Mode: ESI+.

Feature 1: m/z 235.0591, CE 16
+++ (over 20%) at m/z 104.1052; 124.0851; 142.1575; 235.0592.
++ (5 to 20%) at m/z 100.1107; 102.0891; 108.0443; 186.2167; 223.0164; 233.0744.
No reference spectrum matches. No confident formula. Low-mass fragments fit 124.0851 C6H10N3+. It comes off at 132 s.

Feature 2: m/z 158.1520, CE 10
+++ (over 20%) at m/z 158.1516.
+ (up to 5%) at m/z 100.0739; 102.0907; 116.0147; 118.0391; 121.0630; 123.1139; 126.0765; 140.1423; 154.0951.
Tentative composition C9H20NO+. A better scan would help confirm this. It comes off at 132 s.

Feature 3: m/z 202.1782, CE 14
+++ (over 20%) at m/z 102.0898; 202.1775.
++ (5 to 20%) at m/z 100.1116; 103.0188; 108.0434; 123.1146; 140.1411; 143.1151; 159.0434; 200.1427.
Tentative composition C11H24NO2+. It comes off at 132 s.
Candidates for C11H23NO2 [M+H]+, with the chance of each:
  4-Hydroxy-1-(2-hydroxyethyl)-2,2,6,6-tetramethylpiperidine, CC1(C)CC(O)CC(C)(C)N1CCO, p=0.14
  not listed, p=0.86
Peak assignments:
  202.1775 precursor
  102.0898 C5H12NO+
  100.1116 C6H14N+

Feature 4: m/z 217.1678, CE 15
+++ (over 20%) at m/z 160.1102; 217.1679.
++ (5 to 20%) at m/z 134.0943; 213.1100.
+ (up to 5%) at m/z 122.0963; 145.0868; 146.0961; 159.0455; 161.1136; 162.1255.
Tentative composition C14H21N2+. It comes off at 134 s.
Peak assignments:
  217.1679 precursor
  162.1255 C11H16N+ loss of C3H5N
  160.1102 C11H14N+ loss of C3H7N
  146.0961 C10H12N+ loss of C4H9N
  145.0868 C10H11N+•
  122.0963 C8H12N+ loss of C6H9N

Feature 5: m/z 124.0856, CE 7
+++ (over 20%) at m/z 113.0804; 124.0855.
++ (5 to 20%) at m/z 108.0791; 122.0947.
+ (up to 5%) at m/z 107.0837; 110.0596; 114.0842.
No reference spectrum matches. No confident formula. It comes off at 137 s.

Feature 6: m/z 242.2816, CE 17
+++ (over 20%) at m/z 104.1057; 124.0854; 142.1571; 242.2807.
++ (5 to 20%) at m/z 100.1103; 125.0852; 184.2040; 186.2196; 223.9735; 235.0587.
Tentatively Tetrabutylammonium, CCCC[N+](CCCC)(CCCC)CCCC or a related isomer (C16H36N, [M]+). It comes off at 139 s.

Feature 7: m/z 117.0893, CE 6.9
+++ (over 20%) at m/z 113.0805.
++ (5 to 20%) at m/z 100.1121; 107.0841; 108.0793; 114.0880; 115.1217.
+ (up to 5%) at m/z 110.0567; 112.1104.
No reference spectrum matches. No confident formula. It comes off at 139 s.

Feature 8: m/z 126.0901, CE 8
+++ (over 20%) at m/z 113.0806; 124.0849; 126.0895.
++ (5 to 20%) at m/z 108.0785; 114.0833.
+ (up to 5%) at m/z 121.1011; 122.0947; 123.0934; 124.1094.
Tentative composition C7H12NO+. May be an in-source fragment. Some main peaks are unassigned, so the spectrum may be mixed. It comes off at 140 s.

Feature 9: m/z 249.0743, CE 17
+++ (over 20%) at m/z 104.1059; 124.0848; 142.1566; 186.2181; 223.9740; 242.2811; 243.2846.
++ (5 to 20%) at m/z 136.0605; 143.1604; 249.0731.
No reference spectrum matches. No confident formula. Low-mass fragments fit 104.1059 C5H14NO+. It comes off at 140 s.

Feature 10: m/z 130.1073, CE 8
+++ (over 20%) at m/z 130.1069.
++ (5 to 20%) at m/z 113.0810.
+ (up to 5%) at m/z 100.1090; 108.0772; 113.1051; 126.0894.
C4H12N5+; most likely C4H11N5 as [M+H]+. No structure assigned. It comes off at 143 s.
Peak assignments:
  130.1069 precursor
  113.0810 C4H9N4+ loss of NH3

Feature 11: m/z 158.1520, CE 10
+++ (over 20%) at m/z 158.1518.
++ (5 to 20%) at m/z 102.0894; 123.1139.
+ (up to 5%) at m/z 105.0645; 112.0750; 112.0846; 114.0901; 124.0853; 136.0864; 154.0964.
Tentative composition C9H20NO+. This spectrum alone may not be enough to confirm it. It comes off at 143 s.

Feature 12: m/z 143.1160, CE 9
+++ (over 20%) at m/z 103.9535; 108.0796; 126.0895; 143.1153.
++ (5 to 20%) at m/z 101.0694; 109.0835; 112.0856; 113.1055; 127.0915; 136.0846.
Tentative composition C7H15N2O+. May be an in-source fragment. It comes off at 143 s.
Peak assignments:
  143.1153 precursor
  126.0895 C7H12NO+ loss of NH3
  113.1055 C6H13N2+ loss of CH2O
  108.0796 C7H10N+ loss of H2O + NH3
  101.0694 C4H9N2O+ loss of C3H6

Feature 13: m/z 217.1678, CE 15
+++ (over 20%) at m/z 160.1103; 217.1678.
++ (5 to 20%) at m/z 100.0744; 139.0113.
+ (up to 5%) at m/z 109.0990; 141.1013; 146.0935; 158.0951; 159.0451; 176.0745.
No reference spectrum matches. No confident formula. Mass differences fit C3H9N to 158.0951. Low-mass fragments fit 160.1103 C11H14N+, 158.0951 C11H12N+. It comes off at 145 s.

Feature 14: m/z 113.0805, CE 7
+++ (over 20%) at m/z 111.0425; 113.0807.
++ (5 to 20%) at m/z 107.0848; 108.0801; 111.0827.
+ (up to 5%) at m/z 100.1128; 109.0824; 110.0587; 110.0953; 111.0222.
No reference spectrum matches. No confident formula. It comes off at 150 s.

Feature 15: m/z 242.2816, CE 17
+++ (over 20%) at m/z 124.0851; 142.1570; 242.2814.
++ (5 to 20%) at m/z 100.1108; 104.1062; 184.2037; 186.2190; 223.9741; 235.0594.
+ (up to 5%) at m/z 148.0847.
Tentatively Tetrabutylammonium, CCCC[N+](CCCC)(CCCC)CCCC or a related isomer (C16H36N, [M]+). Likely class: Organonitrogen compounds. It comes off at 150 s.
Candidates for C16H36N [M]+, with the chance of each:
  Tetrabutylammonium, CCCC[N+](CCCC)(CCCC)CCCC, p=0.19
  not listed, p=0.81
Peak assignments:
  242.2814 precursor
  186.2190 C12H28N+ loss of C4H8
  184.2037 C12H26N+ loss of C4H10
  142.1570 C9H20N+
  100.1108 C6H14N+

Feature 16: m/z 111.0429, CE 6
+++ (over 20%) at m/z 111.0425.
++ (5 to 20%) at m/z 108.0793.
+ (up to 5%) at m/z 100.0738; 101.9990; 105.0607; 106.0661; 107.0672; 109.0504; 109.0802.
Tentative composition C6H7O2+. May be an in-source fragment. It comes off at 151 s.

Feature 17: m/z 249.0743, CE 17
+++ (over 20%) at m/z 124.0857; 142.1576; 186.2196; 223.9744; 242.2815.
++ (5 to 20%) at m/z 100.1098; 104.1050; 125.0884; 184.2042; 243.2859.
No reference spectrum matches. No confident formula. Low-mass fragments fit 124.0857 C6H10N3+. It comes off at 151 s.

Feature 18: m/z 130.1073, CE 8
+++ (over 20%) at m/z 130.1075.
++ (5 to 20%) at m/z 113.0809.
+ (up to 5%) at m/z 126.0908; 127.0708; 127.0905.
C4H12N5+; most likely C4H11N5 as [M+H]+. No structure assigned. It comes off at 153 s.
Peak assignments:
  130.1075 precursor
  113.0809 C4H9N4+ loss of NH3

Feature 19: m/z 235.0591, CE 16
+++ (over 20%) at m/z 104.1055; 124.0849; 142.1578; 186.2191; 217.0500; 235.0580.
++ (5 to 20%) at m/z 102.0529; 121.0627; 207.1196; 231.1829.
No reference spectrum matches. No confident formula. It comes off at 153 s.

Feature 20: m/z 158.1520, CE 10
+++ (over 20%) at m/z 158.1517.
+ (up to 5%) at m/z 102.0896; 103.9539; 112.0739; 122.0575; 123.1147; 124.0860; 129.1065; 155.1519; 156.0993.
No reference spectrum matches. No confident formula. Mass differences fit H2O + NH3 to 123.1147, C4H8 to 102.0896. It comes off at 153 s.

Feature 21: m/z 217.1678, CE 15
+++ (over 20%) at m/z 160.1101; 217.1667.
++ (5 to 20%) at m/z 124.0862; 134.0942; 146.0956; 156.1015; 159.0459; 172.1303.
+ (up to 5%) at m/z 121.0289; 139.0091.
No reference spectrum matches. No confident formula. Low-mass fragments fit 160.1101 C11H14N+, 146.0956 C10H12N+. It comes off at 155 s.

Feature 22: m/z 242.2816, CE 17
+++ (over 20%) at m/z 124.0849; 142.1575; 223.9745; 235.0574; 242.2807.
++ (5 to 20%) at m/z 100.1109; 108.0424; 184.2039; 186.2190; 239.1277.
Tentative composition C16H36N+. It comes off at 161 s.

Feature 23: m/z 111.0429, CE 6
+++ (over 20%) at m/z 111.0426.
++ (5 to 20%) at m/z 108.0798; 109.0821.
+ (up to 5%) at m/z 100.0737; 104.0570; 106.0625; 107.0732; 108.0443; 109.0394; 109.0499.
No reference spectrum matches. No confident formula. It comes off at 161 s.

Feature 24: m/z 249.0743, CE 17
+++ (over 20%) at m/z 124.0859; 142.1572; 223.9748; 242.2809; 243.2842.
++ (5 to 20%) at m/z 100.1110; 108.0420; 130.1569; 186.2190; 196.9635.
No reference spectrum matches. No confident formula. Low-mass fragments fit 100.1110 C6H14N+. It comes off at 162 s.

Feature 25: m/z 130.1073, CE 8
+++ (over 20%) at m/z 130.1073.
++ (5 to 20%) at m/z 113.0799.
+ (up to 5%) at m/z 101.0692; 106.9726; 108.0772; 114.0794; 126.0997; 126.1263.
The ion is C4H12N5+. A better scan would help confirm this. It comes off at 164 s.

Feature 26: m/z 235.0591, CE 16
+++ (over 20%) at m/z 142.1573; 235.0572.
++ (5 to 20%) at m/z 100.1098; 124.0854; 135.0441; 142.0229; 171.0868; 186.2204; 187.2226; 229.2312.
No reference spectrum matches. No confident formula. Low-mass fragments fit 124.0854 C6H10N3+. It comes off at 164 s.

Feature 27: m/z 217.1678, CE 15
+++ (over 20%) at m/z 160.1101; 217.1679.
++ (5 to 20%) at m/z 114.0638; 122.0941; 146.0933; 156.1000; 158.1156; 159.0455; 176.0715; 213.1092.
Tentative composition C14H21N2+. This spectrum alone may not be enough to confirm it. It comes off at 166 s.

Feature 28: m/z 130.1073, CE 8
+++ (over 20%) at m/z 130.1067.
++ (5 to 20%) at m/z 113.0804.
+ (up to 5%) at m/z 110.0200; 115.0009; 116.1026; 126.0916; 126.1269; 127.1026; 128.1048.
Tentative composition C4H12N5+. It comes off at 173 s.
Peak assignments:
  113.0804 C4H9N4+ loss of NH3

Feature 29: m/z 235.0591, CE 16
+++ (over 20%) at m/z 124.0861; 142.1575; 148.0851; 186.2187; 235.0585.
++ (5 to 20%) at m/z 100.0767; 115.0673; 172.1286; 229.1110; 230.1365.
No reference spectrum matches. No confident formula. It comes off at 173 s.

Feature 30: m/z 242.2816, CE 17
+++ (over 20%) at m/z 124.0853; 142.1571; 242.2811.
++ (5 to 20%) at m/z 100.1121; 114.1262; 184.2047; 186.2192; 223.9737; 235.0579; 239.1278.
[M]+ of C16H36N; best candidate, uncertain: Tetrabutylammonium, CCCC[N+](CCCC)(CCCC)CCCC. Likely class: Organonitrogen compounds. It comes off at 173 s.
Candidates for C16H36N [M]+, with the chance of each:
  Tetrabutylammonium, CCCC[N+](CCCC)(CCCC)CCCC, p=0.57
  not listed, p=0.43
Peak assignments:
  242.2811 precursor
  186.2192 C12H28N+ loss of C4H8
  184.2047 C12H26N+ loss of C4H10
  142.1571 C9H20N+
  114.1262 C7H16N+
  100.1121 C6H14N+

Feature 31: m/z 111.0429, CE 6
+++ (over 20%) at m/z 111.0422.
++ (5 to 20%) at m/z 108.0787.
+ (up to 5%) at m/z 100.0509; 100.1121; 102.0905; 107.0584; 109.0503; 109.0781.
Tentative composition C6H7O2+. May be an in-source fragment. It comes off at 174 s.

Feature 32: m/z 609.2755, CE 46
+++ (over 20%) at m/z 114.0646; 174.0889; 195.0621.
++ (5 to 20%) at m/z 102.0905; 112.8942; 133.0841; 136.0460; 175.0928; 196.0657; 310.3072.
The ion is C33H41N2O9+. A better scan would help confirm this. It comes off at 174 s.

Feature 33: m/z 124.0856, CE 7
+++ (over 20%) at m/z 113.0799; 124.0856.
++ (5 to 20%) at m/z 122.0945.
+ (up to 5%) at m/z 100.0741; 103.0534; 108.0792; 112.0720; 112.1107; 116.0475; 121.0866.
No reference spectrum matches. No confident formula. It comes off at 181 s.

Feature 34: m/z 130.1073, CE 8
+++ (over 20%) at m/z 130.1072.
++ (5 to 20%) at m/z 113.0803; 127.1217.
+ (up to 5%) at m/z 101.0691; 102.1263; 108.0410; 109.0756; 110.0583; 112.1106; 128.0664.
Tentative composition C4H12N5+. A better scan would help confirm this. It comes off at 183 s.

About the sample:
Source: Homo sapiens
Acquired on: Agilent 6550 QTOF
Clinical group: unexplained infertility
Material: follicular fluid
Method: HILIC positive mode
Sample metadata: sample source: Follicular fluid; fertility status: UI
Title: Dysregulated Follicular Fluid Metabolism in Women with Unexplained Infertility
